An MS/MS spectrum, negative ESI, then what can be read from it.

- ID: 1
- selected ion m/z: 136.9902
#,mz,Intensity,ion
1,75.943,4,
2,76.969,12,CHO2S- loss of C2H4O2
3,94.980,100,CH3O3S- loss of C2H2O
4,115.092,4,
5,117.061,5,
6,122.948,4,
7,122.953,4,
Assignment: Tentative composition C3H5O4S-. Eluted at 21.2 min. CE 30.

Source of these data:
Organism or sample type: Mus musculus
Mass spectrometer: Thermo Q Exactive HF-X Orbitrap
This injection: material: Liver; extract: acetonitrile/methanol/water 4/4/2; method: HILIC negative mode; treatment: fasting 18 h; genotype: hepatic Pptc7 knockout
Dataset: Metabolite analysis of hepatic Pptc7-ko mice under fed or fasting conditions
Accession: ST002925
